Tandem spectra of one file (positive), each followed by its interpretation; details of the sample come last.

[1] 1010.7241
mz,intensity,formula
57.0704,274,C4H9+
71.0858,305,C5H11+
73.0650,138,C4H9O+
85.1013,194,C6H13+
87.0442,224,C4H7O2+
89.0598,999,C4H9O2+
117.0908,105,C6H13O2+
131.0701,67,C6H11O3+
133.0860,552,
177.1122,139,C8H17O4+
C49H104NO19+; most likely C49H100O19 as [M+NH4]+. No structure assigned. Confidence 0.84. Elutes at 427 s.
Chance of each structure for C49H100O19 [M+NH4]+: CCCCCCCCCCCCCOCCOCCOCCOCCOCCOCCOCCOCCOCCOCCOCCOCCOCCOCCOCCOCCOCCOCCO 0.18; CC(C)CCCCCCCCCCOCCOCCOCCOCCOCCOCCOCCOCCOCCOCCOCCOCCOCCOCCOCCOCCOCCOCCO 0.05; something else 0.77

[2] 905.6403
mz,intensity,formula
57.0704,338,C4H9+
71.0859,373,C5H11+
73.0651,133,C4H9O+
85.1013,230,C6H13+
87.0442,214,C4H7O2+
89.0598,999,C4H9O2+
117.0911,118,C6H13O2+
133.0860,497,
177.1123,104,C8H17O4+
447.3473,50,C28H47O4+
Ion formula probably C45H93O17+. Confidence 0.58. Elutes at 422 s.
Chance of each structure for C45H92O17 [M+H]+: CCCCCCCCCCCCCOCCOCCOCCOCCOCCOCCOCCOCCOCCOCCOCCOCCOCCOCCOCCOCCO 0.30; something else 0.70

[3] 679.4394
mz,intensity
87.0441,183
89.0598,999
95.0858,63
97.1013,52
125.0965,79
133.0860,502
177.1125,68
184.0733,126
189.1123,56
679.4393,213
Small ions: 97.1013 C7H13+, 95.0858 C7H11+, 89.0598 C4H9O2+, 87.0441 C4H7O2+. Candidate ion formulas, none certain: C38H63O10+ (100% of fragment height); C36H64NaO10+ (100% of fragment height). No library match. Elutes at 427 s.

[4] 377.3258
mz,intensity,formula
57.0704,907,C4H9+
71.0859,918,C5H11+
85.1013,559,C6H13+
89.0598,999,
107.0703,64,C4H11O3+
133.0860,396,
151.0966,56,C6H15O4+
177.1124,69,
195.1228,320,C8H19O5+ loss of C13H26
377.3295,63,precursor
Tentatively 2-[2-[2-(2-tridecoxyethoxy)ethoxy]ethoxy]ethanol, CCCCCCCCCCCCCOCCOCCOCCOCCO or a related isomer (C21H44O5, [M+H]+). Likely class: Organooxygen compounds. Confidence 0.58. Elutes at 422 s.
Chance of each structure for C21H44O5 [M+H]+: 2-[2-[2-(2-tridecoxyethoxy)ethoxy]ethoxy]ethanol, CCCCCCCCCCCCCOCCOCCOCCOCCO 0.58; something else 0.42

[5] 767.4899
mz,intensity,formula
81.0701,80,C6H9+
87.0442,256,C4H7O2+
89.0598,999,C4H9O2+
93.0702,97,C7H9+
109.1010,83,C8H13+
119.0856,77,C9H11+
125.0959,95,
133.0862,406,
227.1272,77,C12H19O4+
767.4932,582,precursor
Ion formula probably C37H76KO13+. This ion alone may not settle the call. Confidence 0.62. Elutes at 428 s.

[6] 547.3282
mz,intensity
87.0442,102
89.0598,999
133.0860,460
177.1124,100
Small ions: 89.0598 C4H9O2+, 87.0442 C4H7O2+. Candidate ion formulas, none certain: C28H51O8S+ (85% of fragment height); C31H47O8+ (85% of fragment height). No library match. Elutes at 424 s.

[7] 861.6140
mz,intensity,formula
57.0704,336,C4H9+
69.0702,42,C5H9+
71.0858,353,C5H11+
73.0651,108,C4H9O+
85.1013,227,C6H13+
87.0442,199,C4H7O2+
89.0598,999,C4H9O2+
117.0911,115,C6H13O2+
133.0860,523,
177.1123,112,C8H17O4+
Tentatively CCCCCCCCCCCCCOCCOCCOCCOCCOCCOCCOCCOCCOCCOCCOCCOCCOCCOCCOCCO or a related isomer (C43H88O16, [M+H]+). Likely class: Organooxygen compounds. Confidence 0.58. Elutes at 423 s.
Chance of each structure for C43H88O16 [M+H]+: CCCCCCCCCCCCCOCCOCCOCCOCCOCCOCCOCCOCCOCCOCCOCCOCCOCCOCCOCCO 0.58; CC(C)CCCCCCCCCCOCCOCCOCCOCCOCCOCCOCCOCCOCCOCCOCCOCCOCCOCCOCCO 0.12; something else 0.30

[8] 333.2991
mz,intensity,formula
57.0704,970,C4H9+
58.0656,230,
71.0858,979,C5H11+
85.1013,588,C6H13+
89.0598,999,
91.0543,699,C7H7+
133.0859,188,
151.0966,386,C6H15O4+ loss of C13H26
240.2685,320,
241.2720,87,
Tentatively 2-[2-(2-tridecoxyethoxy)ethoxy]ethanol, CCCCCCCCCCCCCOCCOCCOCCO or a related isomer (C19H40O4, [M+H]+). Likely class: Organooxygen compounds. Confidence 0.57. Elutes at 427 s.
Chance of each structure for C19H40O4 [M+H]+: 2-[2-(2-tridecoxyethoxy)ethoxy]ethanol, CCCCCCCCCCCCCOCCOCCOCCO 0.57; 2-[2-[2-(11-methyldodecoxy)ethoxy]ethoxy]ethanol, CC(C)CCCCCCCCCCOCCOCCOCCO 0.06; something else 0.37

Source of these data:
MS platform: Q Exactive
Run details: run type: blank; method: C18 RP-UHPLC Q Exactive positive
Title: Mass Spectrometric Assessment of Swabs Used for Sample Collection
Keywords: Swab, metabolomics, GNPS, feces
MassIVE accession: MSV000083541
